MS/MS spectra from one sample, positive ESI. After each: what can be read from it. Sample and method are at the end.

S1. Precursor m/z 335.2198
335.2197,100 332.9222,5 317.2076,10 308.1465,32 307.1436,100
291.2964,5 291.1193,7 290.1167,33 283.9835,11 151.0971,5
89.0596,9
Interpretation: Tentative composition C18H32NaO4+. Another ion of the same compound would help confirm this. Some main peaks are unassigned, so the spectrum may be mixed. Retention 41 s.

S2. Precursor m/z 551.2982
371.2133,42 350.1501,47(C20H20N3O3+) 322.1543,19(C19H20N3O2+) 286.1553,26(C16H20N3O2+) 285.0475,11
272.1405,42(C17H20O3+•) 258.1588,37(C13H18N6+•) 244.1437,41(C14H18N3O+) 227.1183,19(C14H15N2O+) 191.0816,24(C10H11N2O2+)
179.0410,34 177.0438,32 160.0961,11 159.0919,100(C10H11N2+) 157.1341,10(C8H17N2O+)
136.0756,83(C8H10NO+) 136.0619,23(C5H6N5+) 130.0652,28(C9H8N+)
Interpretation: C29H39N6O5+; most likely C29H38N6O5 as [M+H]+. No structure assigned. Likely class: Carboxylic acids and derivatives. Retention 38 s.

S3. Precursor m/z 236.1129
231.2708,3 219.0778,5 204.0868,9(C8H14NO5+ loss of CH4O) 198.9311,3 186.0760,14(C8H12NO4+ loss of CH6O2)
168.0653,20(C8H10NO3+ loss of CH8O3) 146.0599,3 145.0692,3 144.0653,19(C6H10NO3+ loss of C3H8O3) 139.0583,11
138.0550,100(C7H8NO2+ loss of C2H10O4) 137.0461,16 126.0549,27(C6H8NO2+) 100.1124,4(C6H14N+) 98.0600,6(C5H8NO+)
96.0441,3 94.0649,4 84.0445,4
Interpretation: [M+H]+ of C9H17NO6; probably Methyl 2-acetamido-2-deoxy-glucopyranoside, COC1OC(CO)C(O)C(O)C1NC(C)=O or a near isomer. Retention 102 s.

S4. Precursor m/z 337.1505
337.1498,16(C15H21N4O5+ precursor) 320.1444,5 319.1394,23(C15H19N4O4+ loss of H2O) 276.1348,2 206.0926,3
154.0441,6 154.0248,5(C5H4N3O3+) 153.0408,100(C5H5N4O2+) 149.0963,2 139.1113,2
126.0550,2 121.1009,9(C9H13+) 110.0349,2 107.0852,2 101.0597,5(C5H9O2+)
97.1020,2 95.0855,3 93.0699,2
Interpretation: Tentative composition C15H21N4O5+. The call may need more than this one scan. Retention 61 s.
Chance of each structure for C15H20N4O5 [M+H]+: Gly-Asn-Phe, NCC(=O)NC(CC(N)=O)C(=O)NC(Cc1ccccc1)C(=O)O 35%; something else 65%

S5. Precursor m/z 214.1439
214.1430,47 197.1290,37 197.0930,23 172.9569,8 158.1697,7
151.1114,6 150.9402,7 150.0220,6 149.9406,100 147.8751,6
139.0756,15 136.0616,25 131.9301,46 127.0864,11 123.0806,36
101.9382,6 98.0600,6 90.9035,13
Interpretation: Tentative composition C11H20NO3+. The call may need more than this one scan. Some main peaks are unassigned, so the spectrum may be mixed. Retention 54 s.

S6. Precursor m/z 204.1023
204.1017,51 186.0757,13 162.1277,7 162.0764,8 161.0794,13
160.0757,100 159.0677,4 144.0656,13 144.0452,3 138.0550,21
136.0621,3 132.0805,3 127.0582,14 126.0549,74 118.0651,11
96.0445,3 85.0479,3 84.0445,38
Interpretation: Losses from the precursor: C6H6 to 126.0549. Candidate ion formulas, none certain: C12H14NO2+, score 0.57. Assuming C12H14NO2+: fragments: 160.0757 C10H10NO+, 138.0550 C7H8NO2+, 126.0549 C6H8NO2+, 118.0651 C8H8N+, 84.0445 C4H6NO+. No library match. Retention 39 s.

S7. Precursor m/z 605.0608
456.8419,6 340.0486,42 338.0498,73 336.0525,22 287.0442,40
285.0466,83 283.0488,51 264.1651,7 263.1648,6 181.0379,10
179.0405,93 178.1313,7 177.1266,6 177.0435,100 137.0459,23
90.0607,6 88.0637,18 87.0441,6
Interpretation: Small ions: 137.0459 C5H5N4O+, 87.0441 C4H7O2+. No formula scored well. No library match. Retention 123 s.

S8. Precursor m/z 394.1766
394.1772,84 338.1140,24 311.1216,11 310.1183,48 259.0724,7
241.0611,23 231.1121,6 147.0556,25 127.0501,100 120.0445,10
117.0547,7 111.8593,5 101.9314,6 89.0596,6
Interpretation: Losses from the precursor: C4H8 to 338.1140. Candidate ion formulas, none certain: C22H24N3O4+, score 0.75. If right, neutral C22H23N3O4, [M+H]+. Assuming C22H24N3O4+: peaks explained: 338.1140 C18H16N3O4+, 310.1183 C17H16N3O3+, 259.0724 C13H11N2O4+, 241.0611 C13H9N2O3+, 231.1121 C13H15N2O2+, 147.0556 C8H7N2O+, 127.0501 C5H7N2O2+, 120.0445 C7H6NO+, 117.0547 C5H9O3+. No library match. Retention 49 s.

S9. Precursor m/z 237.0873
220.0806,32 219.0766,83(C11H11N2O3+ loss of H2O) 192.0877,100 178.0719,25 175.0864,20(C10H11N2O+ loss of CH2O3)
166.0724,24 165.0550,6(C9H9O3+ loss of C2H4N2O) 158.0600,42(C10H8NO+ loss of CH5NO3) 157.0758,11(C10H9N2+ loss of CH4O4) 146.0598,19(C9H8NO+ loss of C2H5NO3)
136.0750,7(C8H10NO+) 132.0442,22(C8H6NO+) 130.0650,28(C9H8N+) 124.9496,5 120.0808,8(C8H10N+)
94.0652,11(C6H8N+) 92.0136,5 87.0439,6(C4H7O2+)
Interpretation: C11H13N2O4+; most likely C11H12N2O4 as [M+H]+. No structure assigned. Retention 66 s.

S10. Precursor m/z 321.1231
321.1227,7(C19H17N2O3+ precursor) 294.1315,27 293.1281,100(C18H17N2O2+ loss of CO) 277.1058,9 276.1017,34(C18H14NO2+ loss of CH3NO)
261.8591,1 233.0825,1 206.0567,2 187.0864,3 185.0697,1
137.0458,13
Interpretation: Tentative composition C19H17N2O3+. Retention 36 s.

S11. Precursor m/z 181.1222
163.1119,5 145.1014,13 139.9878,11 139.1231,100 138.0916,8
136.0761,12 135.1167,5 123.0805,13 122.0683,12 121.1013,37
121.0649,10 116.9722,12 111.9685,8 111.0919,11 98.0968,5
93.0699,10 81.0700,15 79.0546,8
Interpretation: Composition C11H17O2+; not identified further. Some main peaks are unassigned, so the spectrum may be mixed. Retention 42 s.

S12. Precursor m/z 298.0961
298.0960,9(C11H16N5O3S+ precursor) 281.1748,2 263.1620,2 221.8120,2 163.0423,11(C6H11O3S+)
147.1174,3 145.0322,13(C6H9O2S+) 137.0653,8 136.0617,100(C5H6N5+ protonated adenine) 135.0804,5
116.0712,3 113.0346,9(C4H5N2O2+) 109.1016,3 107.0855,7(C8H11+) 97.0284,8(C5H5O2+)
93.0702,2 81.0701,8(C6H9+) 75.0265,4
Interpretation: [M+H]+ of C11H15N5O3S, probably 5'-methylthioadenosine, CSCC1OC(n2cnc3c(N)ncnc32)C(O)C1O. Retention 43 s.
Chance of each structure for C11H15N5O3S [M+H]+: 5'-methylthioadenosine, CSCC1OC(n2cnc3c(N)ncnc32)C(O)C1O 90%; something else 10%

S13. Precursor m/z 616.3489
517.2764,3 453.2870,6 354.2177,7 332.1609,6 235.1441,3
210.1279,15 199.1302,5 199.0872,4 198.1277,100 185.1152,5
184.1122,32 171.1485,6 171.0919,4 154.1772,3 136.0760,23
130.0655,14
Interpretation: Small ions: 136.0760 C8H10NO+, 130.0655 C9H8N+. Often a marker: 136.0760 (tyrosine immonium); isomers are possible. No formula scored well. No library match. Retention 38 s.

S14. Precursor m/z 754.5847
574.5140,9 556.5122,11 538.4962,25 526.4986,9(C36H64NO+) 482.4275,6
338.0457,6 280.2634,36(C18H34NO+) 277.2719,7 276.2682,100(C19H34N+) 259.2411,9(C19H31+)
253.8537,6 109.1011,10(C8H13+) 109.0128,6(C2H5O5+) 105.0700,8(C8H9+) 95.0857,10(C7H11+)
Interpretation: C43H80NO9+; most likely C43H79NO9 as [M+H]+. No structure assigned. Retention 47 s.

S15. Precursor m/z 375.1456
375.1440,30(C21H19N4O3+ precursor) 357.1358,30(C21H17N4O2+ loss of H2O) 346.2005,4 315.9355,5 295.1440,8
244.0714,6(C12H10N3O3+) 231.0959,15 230.0928,100(C12H12N3O2+) 228.0769,8(C12H10N3O2+) 187.0862,6(C11H11N2O+)
173.0709,6(C10H9N2O+) 146.0597,10(C9H8NO+) 131.0686,5 130.0654,29(C9H8N+) 113.0344,4
95.0719,4 86.0963,5
Interpretation: C21H19N4O3+; most likely C21H18N4O3 as [M+H]+. No structure assigned. Retention 41 s.

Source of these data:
Organism: Homo sapiens
Mass spectrometer: Q Exactive
Study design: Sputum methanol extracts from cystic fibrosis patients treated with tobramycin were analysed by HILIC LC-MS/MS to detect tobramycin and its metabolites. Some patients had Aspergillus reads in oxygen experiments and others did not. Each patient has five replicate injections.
Preparation in this study: Methanol sputum extracts re-extracted with water/methanol 4:1, centrifuged; Vanquish UHPLC, Kinetex HILIC column, Q Exactive, positive mode, DDA MS/MS.
Aspergillus reads: present
Material: sputum
Treatment: tobramycin
Method: HILIC positive DDA Q Exactive
Extract: methanol, then water/methanol 4:1
Clinical group: cystic fibrosis
Project: HILIC LC-MS/MS of sputum from CF patients treated with tobramycin
